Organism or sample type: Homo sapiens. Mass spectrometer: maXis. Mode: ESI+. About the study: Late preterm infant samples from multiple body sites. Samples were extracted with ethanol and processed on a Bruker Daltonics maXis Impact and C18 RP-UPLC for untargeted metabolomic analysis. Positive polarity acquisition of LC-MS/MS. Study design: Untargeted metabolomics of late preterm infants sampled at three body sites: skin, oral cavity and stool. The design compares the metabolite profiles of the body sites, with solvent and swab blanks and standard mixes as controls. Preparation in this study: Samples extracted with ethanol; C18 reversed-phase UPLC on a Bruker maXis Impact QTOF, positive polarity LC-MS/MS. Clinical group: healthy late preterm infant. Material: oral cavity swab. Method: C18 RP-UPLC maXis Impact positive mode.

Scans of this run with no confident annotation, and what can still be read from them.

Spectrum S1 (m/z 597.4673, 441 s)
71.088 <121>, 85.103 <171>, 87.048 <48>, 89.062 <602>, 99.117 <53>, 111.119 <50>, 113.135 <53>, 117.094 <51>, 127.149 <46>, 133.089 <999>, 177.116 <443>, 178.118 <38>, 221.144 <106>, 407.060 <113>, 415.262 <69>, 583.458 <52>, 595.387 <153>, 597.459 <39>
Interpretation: Low-mass fragments fit 111.119 C8H15+, 99.117 C7H15+, 89.062 C4H9O2+, 85.103 C6H13+. Commonly read as 89.062 (polyethylene glycol unit), though other structures fit.

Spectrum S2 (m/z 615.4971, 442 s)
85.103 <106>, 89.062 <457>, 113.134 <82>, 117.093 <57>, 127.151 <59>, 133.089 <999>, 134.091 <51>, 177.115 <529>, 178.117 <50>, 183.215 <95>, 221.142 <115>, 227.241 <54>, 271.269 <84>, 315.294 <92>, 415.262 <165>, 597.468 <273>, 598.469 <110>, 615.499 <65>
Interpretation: Tentative composition C37H68NaO5+. The call may need more than this one scan. Much of the strong signal is not assigned to this ion.

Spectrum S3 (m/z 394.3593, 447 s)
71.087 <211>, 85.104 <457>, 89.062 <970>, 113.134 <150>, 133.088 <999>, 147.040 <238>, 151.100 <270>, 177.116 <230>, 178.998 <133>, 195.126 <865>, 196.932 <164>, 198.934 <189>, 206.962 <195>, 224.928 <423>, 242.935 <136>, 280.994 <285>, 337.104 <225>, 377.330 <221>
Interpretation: Losses from the precursor: NH3 to 377.330. Low-mass fragments fit 113.134 C8H17+, 71.087 C5H11+.

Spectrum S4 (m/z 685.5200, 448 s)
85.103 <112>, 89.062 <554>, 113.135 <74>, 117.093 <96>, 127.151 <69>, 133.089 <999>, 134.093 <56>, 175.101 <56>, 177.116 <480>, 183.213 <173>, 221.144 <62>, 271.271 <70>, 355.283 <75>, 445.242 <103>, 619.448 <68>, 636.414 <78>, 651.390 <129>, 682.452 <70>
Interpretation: Low-mass fragments fit 117.093 C6H13O2+, 85.103 C6H13+.

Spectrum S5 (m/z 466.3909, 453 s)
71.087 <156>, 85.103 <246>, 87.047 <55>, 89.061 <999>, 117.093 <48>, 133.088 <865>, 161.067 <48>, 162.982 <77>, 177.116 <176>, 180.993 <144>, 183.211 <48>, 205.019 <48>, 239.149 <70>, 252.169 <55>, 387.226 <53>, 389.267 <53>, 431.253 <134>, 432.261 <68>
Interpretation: Low-mass fragments fit 89.061 C4H9O2+, 71.087 C5H11+. Commonly read as 89.061 (polyethylene glycol unit), though other structures fit.

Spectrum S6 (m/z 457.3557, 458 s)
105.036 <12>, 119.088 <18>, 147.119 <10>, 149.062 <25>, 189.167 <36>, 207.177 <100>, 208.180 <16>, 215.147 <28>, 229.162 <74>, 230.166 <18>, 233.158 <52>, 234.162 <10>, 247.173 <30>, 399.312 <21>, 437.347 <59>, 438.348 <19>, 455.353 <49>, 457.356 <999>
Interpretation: Tentative composition C24H50NaO6+. This ion alone may not settle the call.

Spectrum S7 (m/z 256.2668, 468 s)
88.077 <74> "C4H10NO+", 102.093 <101> "C5H12NO+", 105.035 <24>, 130.127 <20>, 163.083 <23>, 256.267 <999> "C16H34NO+ (precursor)"
Interpretation: Ion C16H34NO+, likely [M+H]+ of C16H33NO; structure open. This scan alone may not settle the call.
Chance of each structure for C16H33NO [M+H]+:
0.30 Palmitamide, CCCCCCCCCCCCCCCC(N)=O
0.70 none of these

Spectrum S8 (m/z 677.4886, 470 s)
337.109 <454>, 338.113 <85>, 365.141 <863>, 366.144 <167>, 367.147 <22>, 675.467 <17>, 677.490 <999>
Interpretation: Tentative composition C34H70NaO11+. This ion alone may not settle the call.

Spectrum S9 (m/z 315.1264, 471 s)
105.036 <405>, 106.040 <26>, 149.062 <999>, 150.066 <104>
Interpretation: Tentative composition C18H19O5+. Much of the strong signal is not assigned to this ion.

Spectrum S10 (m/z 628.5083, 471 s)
85.102 <103> "C6H13+", 89.061 <342> "C4H9O2+", 133.088 <999>, 134.093 <137>, 177.115 <453>, 197.228 <100> "C14H29+", 221.141 <157> "C10H21O5+", 261.113 <90>, 337.108 <198>, 407.061 <162>, 409.059 <85>, 409.112 <70>, 415.260 <275>, 416.266 <77>, 611.480 <282> "C32H67O10+ loss of NH3", 612.486 <112>, 625.441 <87>, 628.503 <328> "C32H70NO10+ (precursor)"
Interpretation: Tentative composition C32H70NO10+. This scan alone may not settle the call.

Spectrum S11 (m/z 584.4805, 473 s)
89.042 <70>, 89.061 <539> "C4H9O2+", 127.149 <75> "C9H19+", 133.088 <999> "C6H13O3+", 134.091 <75>, 177.115 <596>, 197.230 <103>, 221.141 <113>, 267.160 <150> "C15H23O4+", 270.322 <79>, 283.175 <70> "C12H27O7+", 285.281 <111> "C18H37O2+", 327.207 <134>, 329.306 <80>, 337.107 <121>, 371.230 <233> "C16H35O9+", 567.451 <236> "C30H63O9+ loss of NH3", 584.474 <129> "C30H66NO9+ (precursor)"
Interpretation: Tentative composition C30H66NO9+. This scan alone may not settle the call.

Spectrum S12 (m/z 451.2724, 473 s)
133.086 <103> "C6H13O3+", 149.063 <53>, 177.114 <40> "C8H17O4+", 233.157 <37>, 383.336 <41>, 395.205 <146> "C19H32NaO7+ loss of C4H8", 451.271 <999> "C23H40NaO7+ (precursor)"
Interpretation: Ion C23H40NaO7+, likely [M+Na]+ of C23H40O7; structure open. This ion alone may not settle the call.

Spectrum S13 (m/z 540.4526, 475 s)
85.103 <152> "C6H13+", 89.062 <812>, 105.035 <119> "C7H5O+", 117.095 <154>, 133.088 <999>, 175.133 <185> "C9H19O3+", 177.114 <307>, 197.227 <167> "C14H29+", 283.181 <95>, 327.206 <369> "C14H31O8+", 523.426 <112> "C28H59O8+ loss of NH3"
Interpretation: [M+NH4]+ of C28H58O8; a weak lead is CCCCCCCCCCCCCCOCCOCCOCCOCCOCCOCCOCCO or something close to it. This scan alone may not settle the call.
Chance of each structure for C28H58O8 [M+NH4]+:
0.59 CCCCCCCCCCCCCCOCCOCCOCCOCCOCCOCCOCCO
0.41 none of these

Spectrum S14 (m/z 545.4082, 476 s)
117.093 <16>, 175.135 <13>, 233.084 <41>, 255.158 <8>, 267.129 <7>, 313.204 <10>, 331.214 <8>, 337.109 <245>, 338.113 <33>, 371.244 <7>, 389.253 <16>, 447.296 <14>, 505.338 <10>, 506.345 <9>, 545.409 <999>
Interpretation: Tentative composition C28H58NaO8+. This ion alone may not settle the call.

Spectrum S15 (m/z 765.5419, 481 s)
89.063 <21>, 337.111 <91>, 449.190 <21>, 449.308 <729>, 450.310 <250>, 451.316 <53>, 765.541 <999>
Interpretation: Tentative composition C42H79NaO8P+. This ion alone may not settle the call.

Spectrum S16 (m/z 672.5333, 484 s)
87.046 <136> "C4H7O2+", 89.062 <290>, 105.035 <127> "C7H5O+", 133.088 <999>, 177.115 <422>, 221.142 <173>, 285.281 <157> "C18H37O2+", 337.112 <295>, 365.144 <155>, 459.287 <149>, 655.513 <224>, 669.415 <166>
Interpretation: Tentative composition C34H74NO11+. This scan alone may not settle the call.

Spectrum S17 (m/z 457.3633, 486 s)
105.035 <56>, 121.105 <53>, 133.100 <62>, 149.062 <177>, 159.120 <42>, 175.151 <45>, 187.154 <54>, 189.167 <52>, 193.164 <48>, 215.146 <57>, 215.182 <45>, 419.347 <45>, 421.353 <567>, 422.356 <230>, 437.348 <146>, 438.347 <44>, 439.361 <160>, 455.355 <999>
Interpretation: Tentative composition C30H47O3+. The selected precursor is its M+2 isotope peak.

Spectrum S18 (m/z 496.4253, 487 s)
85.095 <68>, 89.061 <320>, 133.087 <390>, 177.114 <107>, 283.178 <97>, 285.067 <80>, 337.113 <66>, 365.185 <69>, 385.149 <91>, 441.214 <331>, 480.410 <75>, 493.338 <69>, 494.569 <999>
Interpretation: Tentative composition C26H58NO7+. This scan alone may not settle the call. Much of the strong signal is not assigned to this ion.

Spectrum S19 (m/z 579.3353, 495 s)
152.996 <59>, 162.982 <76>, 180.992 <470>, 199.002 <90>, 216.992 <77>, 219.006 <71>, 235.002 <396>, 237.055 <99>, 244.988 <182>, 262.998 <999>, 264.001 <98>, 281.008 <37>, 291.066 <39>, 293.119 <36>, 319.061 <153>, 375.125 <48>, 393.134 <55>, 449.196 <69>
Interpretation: Tentative composition C28H52O10P+. This scan alone may not settle the call.

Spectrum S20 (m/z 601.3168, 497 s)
177.032 <25>, 179.070 <120>, 259.038 <155>, 315.100 <411>, 316.102 <45>, 365.139 <32>, 443.183 <37> "C19H33NaO8P+", 445.200 <19>, 471.179 <83> "C20H33NaO9P+", 472.184 <19>, 499.247 <99>, 500.252 <29>, 501.263 <50>, 527.244 <157> "C24H41NaO9P+ loss of C4H10O", 528.246 <38>, 545.255 <175> "C24H43NaO10P+ loss of C4H8", 546.254 <47>, 601.317 <999> "C28H51NaO10P+ (precursor)"
Interpretation: Ion C28H51NaO10P+, likely [M+Na]+ of C28H51O10P; structure open. This scan alone may not settle the call.

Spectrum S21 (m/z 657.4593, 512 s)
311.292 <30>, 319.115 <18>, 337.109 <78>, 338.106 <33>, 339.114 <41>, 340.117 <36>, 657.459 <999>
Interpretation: Composition C34H66NaO10+; not identified further. This ion alone may not settle the call.

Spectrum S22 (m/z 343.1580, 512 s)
105.035 <707> "C7H5O+", 106.037 <81>, 149.060 <25>, 163.078 <999> "C10H11O2+", 164.080 <109>, 215.024 <44>, 265.008 <33>, 285.029 <31>, 324.335 <27>
Interpretation: [M+H]+ of C20H22O5; best candidate, uncertain: Di(propylene glycol) dibenzoate, CC(COCC(C)OC(=O)c1ccccc1)OC(=O)c1ccccc1.
Chance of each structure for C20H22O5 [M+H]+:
0.61 Di(propylene glycol) dibenzoate, CC(COCC(C)OC(=O)c1ccccc1)OC(=O)c1ccccc1
0.11 2-(2-benzoyloxypropoxy)propyl benzoate, CC(COC(=O)c1ccccc1)OCC(C)OC(=O)c1ccccc1
0.10 3-(3-benzoyloxypropoxy)propyl benzoate, O=C(OCCCOCCCOC(=O)c1ccccc1)c1ccccc1
0.09 2-(1-benzoyloxypropan-2-yloxy)propyl benzoate, CC(COC(=O)c1ccccc1)OC(C)COC(=O)c1ccccc1
0.09 none of these

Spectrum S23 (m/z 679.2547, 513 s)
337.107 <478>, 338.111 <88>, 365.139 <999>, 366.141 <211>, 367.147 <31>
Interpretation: Ranked ion formulas (unconfirmed): C40H39O10+ 0.17.

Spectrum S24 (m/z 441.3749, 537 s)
121.104 <43>, 123.118 <30> "C9H15+", 133.101 <49> "C10H13+", 135.117 <41> "C10H15+", 149.095 <46> "C10H13O+", 149.133 <47> "C11H17+", 173.133 <31> "C13H17+", 175.151 <32>, 233.192 <61> "C16H25O+", 234.194 <28>, 235.172 <64> "C15H23O2+", 269.227 <31> "C20H29+", 287.235 <87> "C20H31O+", 423.365 <34> "C30H47O+ loss of H2O", 438.342 <44>, 438.504 <85>, 439.515 <46>, 441.376 <999> "C30H49O2+ (precursor)"
Interpretation: Ion C30H49O2+, likely [M+H]+ of C30H48O2; structure open.
Chance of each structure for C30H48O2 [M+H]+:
0.18 11-oxo-beta-amyrin, CC1(C)CCC2(C)CCC3(C)C(=CC(=O)C4C5(C)CCC(O)C(C)(C)C5CCC43C)C2C1
0.13 11-oxo-alpha-amyrin, CC1CCC2(C)CCC3(C)C(=CC(=O)C4C5(C)CCC(O)C(C)(C)C5CCC43C)C2C1C
0.04 Betulinaldehyde, C=C(C)C1CCC2(C=O)CCC3(C)C(CCC4C5(C)CCC(O)C(C)(C)C5CCC43C)C12
0.65 none of these

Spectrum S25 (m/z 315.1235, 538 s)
105.034 <376> "C7H5O+", 106.037 <24>, 149.061 <999> "C9H9O2+", 150.064 <114>
Interpretation: [M+H]+ of C18H18O5; probably Diethylene glycol dibenzoate, O=C(OCCOCCOC(=O)c1ccccc1)c1ccccc1 or a near isomer.
Chance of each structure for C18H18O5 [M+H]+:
0.42 Diethylene glycol dibenzoate, O=C(OCCOCCOC(=O)c1ccccc1)c1ccccc1
0.58 none of these
